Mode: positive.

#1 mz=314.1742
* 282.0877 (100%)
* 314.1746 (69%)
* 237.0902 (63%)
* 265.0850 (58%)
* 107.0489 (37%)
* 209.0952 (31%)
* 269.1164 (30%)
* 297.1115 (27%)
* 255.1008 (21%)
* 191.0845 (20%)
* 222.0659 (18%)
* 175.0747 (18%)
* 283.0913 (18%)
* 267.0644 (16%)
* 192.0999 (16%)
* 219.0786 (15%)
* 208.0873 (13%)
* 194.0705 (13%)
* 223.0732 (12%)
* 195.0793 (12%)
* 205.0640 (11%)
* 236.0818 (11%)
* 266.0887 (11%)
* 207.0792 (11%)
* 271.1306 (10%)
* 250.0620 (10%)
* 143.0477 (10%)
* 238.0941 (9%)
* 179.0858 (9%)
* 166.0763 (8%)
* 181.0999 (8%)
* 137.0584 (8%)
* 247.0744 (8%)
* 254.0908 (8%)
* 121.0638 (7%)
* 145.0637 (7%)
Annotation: Composition C19H24NO3+; not identified further. RT 2.6 min.

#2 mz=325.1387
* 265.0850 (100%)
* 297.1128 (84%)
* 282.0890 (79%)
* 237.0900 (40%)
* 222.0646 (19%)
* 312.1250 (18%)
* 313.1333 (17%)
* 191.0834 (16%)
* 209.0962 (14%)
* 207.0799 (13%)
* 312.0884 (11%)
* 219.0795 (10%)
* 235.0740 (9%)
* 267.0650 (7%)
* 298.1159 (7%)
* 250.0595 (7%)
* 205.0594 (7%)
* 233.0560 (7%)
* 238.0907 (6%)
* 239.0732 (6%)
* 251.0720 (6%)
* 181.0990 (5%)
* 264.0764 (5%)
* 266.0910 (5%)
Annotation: Probably not a sample metabolite as such: calcium adduct ion, CaC15H27NO2S+. RT 3.2 min.

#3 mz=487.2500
* 487.2513 (100%) (C23H36N4NaO6+ precursor)
* 137.0601 (14%) (C8H9O2+)
* 365.1267 (4%)
* 393.1102 (3%)
* 425.1351 (3%)
* 427.1230 (3%)
Annotation: Likely formula C23H36N4O6 ([M+Na]+, ion C23H36N4NaO6+). Another ion of the same compound would help confirm this. RT 4.1 min.

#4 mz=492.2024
* 137.0584 (100%) (C8H9O2+)
* 475.1750 (45%) (C28H27O7+ (NH3 lost))
* 425.1376 (35%) (C27H21O5+ (CH9NO2 lost))
* 289.0841 (30%) (C19H13O3+)
* 239.1067 (30%) (C16H15O2+)
* 267.1007 (26%) (C17H15O3+)
* 365.1168 (24%) (C25H17O3+ (C3H13NO4 lost))
* 321.1118 (22%) (C20H17O4+ (C8H13NO3 lost))
* 442.1406 (22%) (C27H22O6+•)
* 333.1119 (18%) (C21H17O4+ (C7H13NO3 lost))
* 457.1656 (18%) (C28H25O6+ (H2O + NH3 lost))
* 306.0868 (17%) (C19H14O4+•)
* 318.0872 (15%) (C20H14O4+•)
* 393.1119 (15%) (C26H17O4+ (C2H13NO3 lost))
* 295.0965 (13%) (C18H15O4+ (C10H15NO3 lost))
* 413.1391 (13%) (C26H21O5+ (C2H9NO2 lost))
* 426.1362 (12%)
* 309.1118 (12%) (C19H17O4+ (C9H13NO3 lost))
* 235.0741 (11%) (C16H11O2+)
* 294.0880 (10%) (C18H14O4+•)
* 138.0625 (10%)
* 319.0932 (10%) (C20H15O4+ (C8H15NO3 lost))
* 410.1142 (9%)
* 280.0714 (9%)
* 476.1814 (8%)
* 207.0808 (8%) (C15H11O+)
* 492.1975 (8%) (C28H30NO7+ precursor)
* 427.1178 (8%)
* 305.0923 (8%)
* 397.1425 (7%) (C26H21O4+ (C2H9NO3 lost))
* 443.1469 (7%)
* 411.1122 (7%)
* 430.1472 (7%)
* 382.1210 (7%)
* 334.1159 (6%)
* 429.1354 (6%)
Annotation: Ion formula probably C28H30NO7+. RT 4.1 min.

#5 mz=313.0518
* 142.0044 (100%) (C6H5ClNO+ (C6H9N3OS lost))
* 124.0863 (93%) (C6H10N3+ (C6H4ClNO2S lost))
* 204.0430 (86%) (C11H9ClN2+•)
* 144.0019 (31%)
* 189.9716 (29%) (C6H5ClNO2S+ (C6H9N3 lost))
* 211.0968 (26%) (C12H11N4+ (H3ClO2S lost))
* 186.0327 (25%) (C6H8N3O2S+ (C6H6ClN lost))
* 313.0520 (19%) (C12H14ClN4O2S+ precursor)
* 123.0786 (14%) (C6H9N3+•)
* 126.0102 (14%) (C6H5ClN+ (C6H9N3O2S lost))
* 122.0715 (13%) (C6H8N3+ (C6H6ClNO2S lost))
* 191.9695 (10%)
* 102.0096 (8%) (C4H5ClN+)
* 127.0179 (8%)
* 95.0602 (8%) (C5H7N2+)
* 143.0087 (8%)
* 205.0452 (7%)
* 90.0337 (6%) (C6H4N+)
* 212.1024 (6%)
* 125.0894 (5%)
* 130.0059 (5%)
* 112.9788 (4%) (C5H2ClO+)
* 247.0738 (4%)
* 128.0053 (3%)
* 125.0706 (3%)
* 206.0393 (3%)
* 108.0442 (3%)
* 96.0652 (3%)
* 107.0603 (2%)
Annotation: [M+H]+ of C12H13ClN4O2S; best candidate, uncertain: Cc1cc(C)nc(NS(=O)(=O)c2ccc(N)c(Cl)c2)n1. Likely class: Benzene and substituted derivatives. RT 4.2 min.
Structure candidates for C12H13ClN4O2S [M+H]+, most likely first: Cc1cc(C)nc(NS(=O)(=O)c2ccc(N)c(Cl)c2)n1 (0.65) | Cc1cc(C)nc(NS(=O)(=O)c2ccc(N)cc2Cl)n1 (0.05) | not listed (0.30)

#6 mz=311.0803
* 156.0759 (100%) (C6H10N3O2+ (piece *Nc1cc(OC)nc(OC)n1))
* 108.0438 (36%) (C6H6NO+)
* 156.0111 (32%) (C6H6NO2S+ (piece *S(=O)(=O)c1ccc(N)cc1))
* 311.0805 (14%) (C12H15N4O4S+ precursor)
* 154.0605 (13%) (C6H8N3O2+ (piece *Nc1cc(OC)nc(OC)n1))
* 92.0500 (9%) (C6H6N+ (piece *c1ccc(N)cc1))
* 245.1034 (8%) (C12H13N4O2+ (H2O2S lost))
* 218.0230 (8%) (C6H8N3O4S+ (piece *S(=O)(=O)Nc1cc(OC)nc(OC)n1))
* 157.0797 (7%)
* 141.0532 (6%) (C7H9O3+ (C5H6N4OS lost))
* 173.0565 (5%)
* 155.0672 (4%)
* 157.0132 (3%)
* 127.0508 (3%)
* 230.0782 (3%)
* 110.0590 (3%)
* 157.0554 (3%)
Annotation: [M+H]+ of C12H14N4O4S, probably Sulfadimethoxine, COc1cc(NS(=O)(=O)c2ccc(N)cc2)nc(OC)n1. Likely class: Benzene and substituted derivatives. RT 4.4 min.
Structure candidates for C12H14N4O4S [M+H]+, most likely first: Sulfadimethoxine, COc1cc(NS(=O)(=O)c2ccc(N)cc2)nc(OC)n1 (0.79) | sulphamoprine, COc1cc(OC)nc(NS(=O)(=O)c2ccc(N)cc2)n1 (0.09) | Sulfadoxine, COc1ncnc(NS(=O)(=O)c2ccc(N)cc2)c1OC (0.05) | not listed (0.07)

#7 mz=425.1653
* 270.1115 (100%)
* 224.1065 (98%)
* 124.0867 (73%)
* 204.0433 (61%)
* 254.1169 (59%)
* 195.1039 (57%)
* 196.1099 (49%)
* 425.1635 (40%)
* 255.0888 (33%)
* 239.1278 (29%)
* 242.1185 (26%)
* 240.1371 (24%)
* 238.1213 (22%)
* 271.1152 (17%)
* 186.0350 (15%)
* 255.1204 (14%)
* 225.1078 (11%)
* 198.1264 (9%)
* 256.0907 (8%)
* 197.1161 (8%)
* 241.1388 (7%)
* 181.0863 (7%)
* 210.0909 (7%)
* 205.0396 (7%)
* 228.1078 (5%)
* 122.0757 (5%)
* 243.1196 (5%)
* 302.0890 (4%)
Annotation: Tentative formulas, best first: C18H25N4O8+ (100% of fragment height). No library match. RT 5.6 min.

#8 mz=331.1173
* 167.0696 (100%) (C9H11O3+ (C9H8O3 lost))
* 135.0430 (43%) (C8H7O2+ (C10H12O4 lost))
* 147.0430 (22%) (C9H7O2+ (C9H12O4 lost))
* 137.0589 (11%) (C8H9O2+ (C10H10O4 lost))
* 168.0736 (9%)
* 119.0483 (8%) (C8H7O+)
* 139.0747 (6%) (C8H11O2+ (C10H8O4 lost))
* 109.0642 (6%) (C7H9O+)
* 155.0698 (4%) (C8H11O3+ (C10H8O3 lost))
* 177.0539 (4%)
* 136.0461 (4%)
* 148.0471 (2%)
Annotation: [M+H]+ of C18H18O6; best candidate, uncertain: COc1cc(OC)c2c(c1)OC(c1ccc3c(c1)OCO3)C(O)C2. RT 5.9 min.
Structure candidates for C18H18O6 [M+H]+, most likely first: COc1cc(OC)c2c(c1)OC(c1ccc3c(c1)OCO3)C(O)C2 (0.68) | COc1cc(O)c(CC2OC2c2ccc3c(c2)OCO3)c(OC)c1 (0.04) | not listed (0.28)

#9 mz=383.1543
* 197.1185 (100%) (C14H15N+•)
* 181.0880 (66%)
* 196.1121 (64%)
* 200.1066 (54%) (C13H14NO+ (C7H9N3OS lost))
* 228.1030 (46%)
* 212.1062 (43%) (C14H14NO+ (C6H9N3OS lost))
* 124.0866 (29%) (C6H10N3+)
* 204.0434 (29%)
* 383.1523 (19%) (C20H23N4O2S+ precursor)
* 198.1253 (19%)
* 182.0925 (17%)
* 319.1928 (7%) (C20H23N4+ (O2S lost))
* 195.1046 (6%)
* 172.1137 (5%)
* 186.0308 (5%)
* 210.0882 (5%)
* 180.0774 (5%) (C8H10N3O2+)
* 213.1084 (4%)
* 260.0736 (4%)
* 317.1762 (4%)
* 201.1068 (3%)
* 122.0696 (3%)
Annotation: Ion formula probably C20H23N4O2S+. Likely class: Benzene and substituted derivatives. RT 6.3 min.

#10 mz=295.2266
* 81.0339 (100%) (C5H5O+)
* 151.1117 (97%) (C10H15O+ (C8H16O2 lost))
* 165.1269 (89%) (C11H17O+ (C7H14O2 lost))
* 133.1007 (47%) (C10H13+ (C8H18O3 lost))
* 95.0487 (43%) (C6H7O+)
* 93.0700 (41%) (C7H9+)
* 81.0706 (38%) (C6H9+)
* 105.0692 (35%) (C8H9+ (C10H22O3 lost))
* 109.1012 (35%) (C8H13+ (C10H18O3 lost))
* 277.2134 (34%) (C18H29O2+ (H2O lost))
* 107.0852 (33%) (C8H11+ (C10H20O3 lost))
* 91.0536 (31%) (C7H7+)
* 119.0844 (30%) (C9H11+ (C9H20O3 lost))
* 95.0851 (26%) (C7H11+)
* 109.0644 (25%) (C7H9O+ (C11H22O2 lost))
* 147.1172 (23%) (C11H15+ (C7H16O3 lost))
* 123.0801 (20%) (C8H11O+ (C10H20O2 lost))
* 79.0531 (18%) (C6H7+)
* 83.0493 (18%) (C5H7O+)
* 231.2102 (17%) (C17H27+ (CH2O2 + H2O lost))
* 161.1307 (17%)
* 67.0548 (16%) (C5H7+)
* 121.1013 (15%) (C9H13+ (C9H18O3 lost))
* 249.2207 (14%) (C17H29O+ (CH2O2 lost))
* 179.1398 (13%)
* 83.0854 (13%) (C6H11+)
* 152.1151 (12%)
* 123.1166 (12%) (C9H15+ (C9H16O3 lost))
* 135.1159 (12%) (C10H15+ (C8H16O3 lost))
* 82.0354 (11%)
* 131.0854 (10%) (C10H11+ (C8H20O3 lost))
* 166.1301 (10%)
* 207.1358 (10%) (C13H19O2+ (C5H12O lost))
* 97.0640 (9%) (C6H9O+ (C12H22O2 lost))
* 145.1004 (9%) (C11H13+ (C7H18O3 lost))
* 97.1016 (9%) (C7H13+ (C11H18O3 lost))
Annotation: Tentatively the lipid FA 18:3;O (C18H30O3, [M+H]+). RT 7.3 min.

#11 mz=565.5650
* 282.2794 (100%) (C18H36NO+)
* 310.3112 (97%) (C20H40NO+)
* 299.3065 (33%) (C18H39N2O+)
* 283.2827 (19%)
* 311.3082 (17%)
* 281.2964 (16%) (C18H37N2+)
* 309.3283 (15%)
* 327.3369 (15%) (C20H43N2O+)
* 565.5674 (10%) (C36H73N2O2+ precursor)
* 328.3352 (8%)
* 300.3113 (6%)
* 283.2556 (5%)
Annotation: [M+H]+ of C36H72N2O2; a weak lead is N-[2-(hexadecanoylamino)ethyl]octadecanamide, CCCCCCCCCCCCCCCCCC(=O)NCCNC(=O)CCCCCCCCCCCCCCC or something close to it. Likely class: Fatty Acyls. RT 9.2 min.
Structure candidates for C36H72N2O2 [M+H]+, most likely first: N-[2-(hexadecanoylamino)ethyl]octadecanamide, CCCCCCCCCCCCCCCCCC(=O)NCCNC(=O)CCCCCCCCCCCCCCC (0.43) | not listed (0.57)

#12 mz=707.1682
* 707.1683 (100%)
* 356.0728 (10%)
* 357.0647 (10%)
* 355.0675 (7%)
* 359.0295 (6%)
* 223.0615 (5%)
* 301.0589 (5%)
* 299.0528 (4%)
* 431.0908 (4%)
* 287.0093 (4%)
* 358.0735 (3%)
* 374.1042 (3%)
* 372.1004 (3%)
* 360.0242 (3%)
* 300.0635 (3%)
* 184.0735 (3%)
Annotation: Likely siloxane background ion. This scan alone may not settle the call. RT 10.0 min.

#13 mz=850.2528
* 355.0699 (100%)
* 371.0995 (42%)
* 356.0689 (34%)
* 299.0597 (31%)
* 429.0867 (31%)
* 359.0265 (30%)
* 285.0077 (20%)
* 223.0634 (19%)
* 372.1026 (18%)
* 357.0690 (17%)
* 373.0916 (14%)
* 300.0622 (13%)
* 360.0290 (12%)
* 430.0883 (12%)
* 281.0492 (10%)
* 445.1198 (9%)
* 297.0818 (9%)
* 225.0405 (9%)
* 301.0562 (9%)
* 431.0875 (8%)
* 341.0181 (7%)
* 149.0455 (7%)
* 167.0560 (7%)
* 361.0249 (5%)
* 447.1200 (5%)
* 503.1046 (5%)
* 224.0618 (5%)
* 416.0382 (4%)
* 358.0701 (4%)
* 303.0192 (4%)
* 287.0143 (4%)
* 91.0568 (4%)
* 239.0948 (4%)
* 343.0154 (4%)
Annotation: Likely siloxane background ion. RT 10.9 min.

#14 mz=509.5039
* 254.2470 (100%) (C16H32NO+)
* 282.2777 (91%) (C18H36NO+)
* 255.2513 (19%)
* 283.2795 (17%)
* 226.2170 (16%) (C14H28NO+)
* 253.2629 (16%) (C16H33N2+)
* 299.3028 (13%) (C18H39N2O+)
* 310.3116 (12%) (C20H40NO+ (C12H25NO lost))
* 281.2937 (12%) (C18H37N2+)
* 271.2721 (10%) (C16H35N2O+)
* 509.5074 (5%) (C32H65N2O2+ precursor)
* 272.2761 (4%)
* 284.2844 (3%)
* 227.2191 (3%)
* 256.2579 (3%)
* 507.3303 (2%)
* 309.3262 (2%)
* 243.2399 (2%)
* 311.3148 (2%)
Annotation: [M+H]+ of C32H64N2O2; a weak lead is N-[2-(tetradecanoylamino)ethyl]hexadecanamide, CCCCCCCCCCCCCCCC(=O)NCCNC(=O)CCCCCCCCCCCCC or something close to it. Likely class: Fatty Acyls. RT 11.2 min.
Structure candidates for C32H64N2O2 [M+H]+, most likely first: N-[2-(tetradecanoylamino)ethyl]hexadecanamide, CCCCCCCCCCCCCCCC(=O)NCCNC(=O)CCCCCCCCCCCCC (0.50) | not listed (0.50)

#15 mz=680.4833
* 551.3315 (100%)
* 495.2664 (83%) (C30H40O4P+ (C12H27N lost))
* 607.3914 (74%) (C38H56O4P+ (C4H11N lost))
* 663.4520 (33%) (C42H64O4P+ (NH3 lost))
* 677.4790 (29%)
* 552.3306 (28%) (C34H49O4P+•)
* 608.3972 (19%)
Annotation: Composition C42H67NO4P+; not identified further. Likely class: Organic phosphoric acids and derivatives. RT 11.8 min.

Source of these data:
Source given for the study: food metagenome
Instrument: maXis
Preparation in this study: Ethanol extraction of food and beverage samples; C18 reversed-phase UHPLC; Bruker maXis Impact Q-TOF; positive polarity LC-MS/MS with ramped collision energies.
Material: food and beverage
Extract: ethanol
Method: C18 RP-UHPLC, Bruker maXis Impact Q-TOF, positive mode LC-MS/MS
Project: Global Foodomics dataset 3500
Keywords: food
MassIVE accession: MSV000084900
